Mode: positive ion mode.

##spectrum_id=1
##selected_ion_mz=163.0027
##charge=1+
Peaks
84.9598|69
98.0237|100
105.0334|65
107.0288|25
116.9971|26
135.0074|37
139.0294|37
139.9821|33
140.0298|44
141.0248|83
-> Losses from the precursor: CO to 135.0074, CH2O2 to 116.9971. Small ions: 98.0237 C4H4NO2+. No formula scored well. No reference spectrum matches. It comes off at 5.1 min.

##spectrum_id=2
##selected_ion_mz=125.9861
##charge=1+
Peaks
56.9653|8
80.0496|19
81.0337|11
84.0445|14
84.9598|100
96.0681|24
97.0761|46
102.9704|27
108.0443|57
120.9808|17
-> No formula scored well. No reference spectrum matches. It comes off at 5.1 min.

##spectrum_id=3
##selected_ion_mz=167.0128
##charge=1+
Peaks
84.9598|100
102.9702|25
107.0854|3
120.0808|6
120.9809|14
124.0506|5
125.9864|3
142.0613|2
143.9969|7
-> Reads as inorganic or metal-containing ion. (p = 0.80). It comes off at 5.1 min.

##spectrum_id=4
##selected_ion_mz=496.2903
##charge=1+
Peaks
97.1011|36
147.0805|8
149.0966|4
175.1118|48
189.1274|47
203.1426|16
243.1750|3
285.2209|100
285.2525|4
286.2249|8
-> Tentative composition C26H42NO8+. (p = 0.78). It comes off at 5.1 min.
Annotated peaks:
97.1011 = C7H13+
147.0805 = C10H11O+
175.1118 = C12H15O+
189.1274 = C13H17O+
203.1426 = C14H19O+
285.2209 = C20H29O+

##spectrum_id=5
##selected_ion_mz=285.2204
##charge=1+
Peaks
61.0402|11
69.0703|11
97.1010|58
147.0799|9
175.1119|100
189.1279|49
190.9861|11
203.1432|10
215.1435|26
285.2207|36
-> Tentative composition C20H29O+. (p = 0.90). It comes off at 5.1 min.
Annotated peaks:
69.0703 = C5H9+
97.1010 = C7H13+
147.0799 = C10H11O+
175.1119 = C12H15O+
189.1279 = C13H17O+ loss of C7H12
203.1432 = C14H19O+ loss of C6H10
215.1435 = C15H19O+ loss of C5H10
285.2207 = C20H29O+ precursor

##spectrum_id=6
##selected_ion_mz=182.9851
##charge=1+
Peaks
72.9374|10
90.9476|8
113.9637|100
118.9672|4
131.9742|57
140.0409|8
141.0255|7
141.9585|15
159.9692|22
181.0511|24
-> Reads as inorganic or metal-containing ion. (p = 0.80). It comes off at 5.1 min.

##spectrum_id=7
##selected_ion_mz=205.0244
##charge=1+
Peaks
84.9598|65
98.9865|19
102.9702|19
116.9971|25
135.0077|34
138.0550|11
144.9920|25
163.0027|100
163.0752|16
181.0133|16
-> Likely calcium adduct ion: CaC3H9N4O4+. (p = 0.82). It comes off at 5.2 min.

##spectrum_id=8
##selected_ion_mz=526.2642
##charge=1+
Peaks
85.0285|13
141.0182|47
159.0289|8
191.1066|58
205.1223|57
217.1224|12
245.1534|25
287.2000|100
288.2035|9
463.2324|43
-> Ion C26H40NO10+, likely [M+NH4]+ of C26H36O10; structure open. Class: Prenol lipids. (p = 0.88). It comes off at 5.2 min.
Annotated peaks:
85.0285 = C4H5O2+
141.0182 = C6H5O4+
159.0289 = C6H7O5+
191.1066 = C12H15O2+
205.1223 = C13H17O2+
217.1224 = C14H17O2+
245.1534 = C16H21O2+
287.2000 = C19H27O2+
463.2324 = C25H35O8+ loss of CH5NO2

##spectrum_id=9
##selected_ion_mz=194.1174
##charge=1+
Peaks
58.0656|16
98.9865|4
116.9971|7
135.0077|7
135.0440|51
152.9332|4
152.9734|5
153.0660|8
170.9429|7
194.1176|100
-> Ion C11H16NO2+, likely [M+H]+ of C11H15NO2; structure open. (p = 0.83). It comes off at 5.2 min.
Annotated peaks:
58.0656 = C3H8N+
135.0440 = C8H7O2+ loss of C3H9N
194.1176 = C11H16NO2+ precursor

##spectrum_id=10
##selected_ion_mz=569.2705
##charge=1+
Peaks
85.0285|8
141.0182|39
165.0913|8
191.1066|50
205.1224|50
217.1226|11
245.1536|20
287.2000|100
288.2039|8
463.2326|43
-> Small ions: 165.0913 C10H13O2+, 85.0285 C4H5O2+. Tentative formulas, best first: C27H41N2O11+ (score 0.25, explains 100%). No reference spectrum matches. It comes off at 5.2 min.

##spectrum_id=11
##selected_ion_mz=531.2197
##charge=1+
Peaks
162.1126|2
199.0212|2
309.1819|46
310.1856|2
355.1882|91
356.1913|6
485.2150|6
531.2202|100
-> Ion C26H36NaO10+, likely [M+Na]+ of C26H36O10; structure open. (p = 0.90). It comes off at 5.2 min.
Annotated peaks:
309.1819 = C19H26NaO2+
355.1882 = C20H28NaO4+
485.2150 = C25H34NaO8+ loss of CH2O2
531.2202 = C26H36NaO10+ precursor

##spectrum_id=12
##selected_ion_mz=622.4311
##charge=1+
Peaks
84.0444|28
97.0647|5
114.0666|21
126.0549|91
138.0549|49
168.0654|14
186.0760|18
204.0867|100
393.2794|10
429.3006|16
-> Ion C35H60NO8+, likely [M+H]+ of C35H59NO8; structure open. Class: Steroids and steroid derivatives. (p = 0.84). It comes off at 5.2 min.
Annotated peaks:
84.0444 = C4H6NO+
97.0647 = C6H9O+
126.0549 = C6H8NO2+
138.0549 = C7H8NO2+
168.0654 = C8H10NO3+
186.0760 = C8H12NO4+
204.0867 = C8H14NO5+
429.3006 = C27H41O4+

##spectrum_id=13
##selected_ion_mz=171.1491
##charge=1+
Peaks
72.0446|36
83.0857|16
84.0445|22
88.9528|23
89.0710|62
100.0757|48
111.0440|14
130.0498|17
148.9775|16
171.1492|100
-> Tentatively 3-Cyclohexyl-1,1-dimethylurea, CN(C)C(=O)NC1CCCCC1 or a related isomer (C9H18N2O, [M+H]+). (p = 0.54). It comes off at 5.2 min.
Candidates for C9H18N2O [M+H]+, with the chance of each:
3-Cyclohexyl-1,1-dimethylurea, CN(C)C(=O)NC1CCCCC1, p=43%
something else, p=57%
Annotated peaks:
72.0446 = C3H6NO+ loss of C6H13N
83.0857 = C6H11+ loss of C3H8N2O
84.0445 = C4H6NO+ loss of C5H13N
89.0710 = C3H9N2O+ loss of C6H10
100.0757 = C5H10NO+ loss of C4H9N
171.1492 = C9H19N2O+ precursor

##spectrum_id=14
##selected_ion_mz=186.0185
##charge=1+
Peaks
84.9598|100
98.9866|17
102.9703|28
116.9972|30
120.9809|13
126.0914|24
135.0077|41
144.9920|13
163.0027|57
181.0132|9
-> No formula scored well. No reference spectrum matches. It comes off at 5.2 min.

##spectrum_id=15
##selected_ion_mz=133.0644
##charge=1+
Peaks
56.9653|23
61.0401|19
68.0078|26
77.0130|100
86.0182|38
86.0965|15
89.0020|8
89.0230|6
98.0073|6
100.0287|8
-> Small ions: 86.0965 C5H12N+. No formula scored well. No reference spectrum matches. It comes off at 5.2 min.

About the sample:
Sample origin: Homo sapiens
Mass spectrometer: Q Exactive
Preparation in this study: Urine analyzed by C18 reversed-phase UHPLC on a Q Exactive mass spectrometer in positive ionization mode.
Sample metadata: method: C18 RP-UHPLC positive mode, Q Exactive; material: urine; clinical group: healthy
Study: SEED Grants - - Urine
